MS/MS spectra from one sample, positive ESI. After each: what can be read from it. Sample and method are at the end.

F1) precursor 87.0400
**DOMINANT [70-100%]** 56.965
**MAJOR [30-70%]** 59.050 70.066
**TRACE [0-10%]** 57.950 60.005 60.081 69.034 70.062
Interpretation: No confident formula. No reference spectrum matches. Eluted at 323 s.

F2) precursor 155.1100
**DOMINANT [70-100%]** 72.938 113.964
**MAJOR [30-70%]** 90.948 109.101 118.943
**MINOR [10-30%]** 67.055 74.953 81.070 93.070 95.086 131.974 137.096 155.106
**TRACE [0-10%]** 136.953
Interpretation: No confident formula. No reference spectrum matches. Eluted at 322 s.

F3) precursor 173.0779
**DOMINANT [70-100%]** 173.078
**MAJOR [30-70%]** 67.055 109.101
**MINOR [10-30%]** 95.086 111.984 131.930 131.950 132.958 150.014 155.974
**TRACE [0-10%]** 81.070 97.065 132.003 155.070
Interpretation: Ion formula C6H14NaO4+; adduct and structure open. Another ion of the same compound would help confirm this. Eluted at 326 s.

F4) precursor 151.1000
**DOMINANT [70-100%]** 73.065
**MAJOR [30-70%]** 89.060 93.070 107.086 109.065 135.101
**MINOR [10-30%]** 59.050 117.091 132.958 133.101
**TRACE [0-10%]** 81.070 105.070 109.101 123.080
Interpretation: Low-mass fragments fit 109.101 C8H13+, 107.086 C8H11+, 105.070 C8H9+, 93.070 C7H9+, 81.070 C6H9+. No confident formula. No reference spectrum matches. Eluted at 324 s.

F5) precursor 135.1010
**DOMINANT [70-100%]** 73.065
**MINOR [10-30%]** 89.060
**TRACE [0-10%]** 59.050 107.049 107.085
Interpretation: [M+H]+ of C6H14O3, probably 2-(2-Ethoxyethoxy)ethanol, CCOCCOCCO. Confidence 0.80. Eluted at 327 s.
Chance of each structure for C6H14O3 [M+H]+: 0.80 2-(2-Ethoxyethoxy)ethanol, CCOCCOCCO; 0.20 other
Peak formulas, by exact mass: 73.065 C4H9O+ (piece *CCOCC); 89.060 C4H9O2+ loss of C2H6O

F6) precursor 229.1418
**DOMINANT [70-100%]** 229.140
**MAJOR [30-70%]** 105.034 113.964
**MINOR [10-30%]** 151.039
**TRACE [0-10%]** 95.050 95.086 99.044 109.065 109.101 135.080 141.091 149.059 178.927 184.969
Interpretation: Low-mass fragments fit 109.101 C8H13+, 95.086 C7H11+. No confident formula. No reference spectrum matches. Eluted at 323 s.

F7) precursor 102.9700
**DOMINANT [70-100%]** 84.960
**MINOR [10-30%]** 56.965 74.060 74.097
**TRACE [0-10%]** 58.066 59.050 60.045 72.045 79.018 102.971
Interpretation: Likely inorganic or metal-containing ion. This scan alone may not settle the call. Confidence 0.75. Eluted at 324 s.

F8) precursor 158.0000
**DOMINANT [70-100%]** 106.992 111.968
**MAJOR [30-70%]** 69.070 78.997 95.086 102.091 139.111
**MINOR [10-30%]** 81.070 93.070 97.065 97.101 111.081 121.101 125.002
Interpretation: No confident formula. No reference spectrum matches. Eluted at 324 s.

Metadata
Organisms in the study include: Bacteria, Fungi
Acquired on: Q Exactive Plus
Study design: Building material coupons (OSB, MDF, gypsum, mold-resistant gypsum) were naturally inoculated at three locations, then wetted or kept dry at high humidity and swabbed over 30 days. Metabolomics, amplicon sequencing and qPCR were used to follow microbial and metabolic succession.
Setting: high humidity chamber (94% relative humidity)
Material: building material coupon swab
Study: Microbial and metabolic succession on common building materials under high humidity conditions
Keywords: metabolomics, built environment
Repository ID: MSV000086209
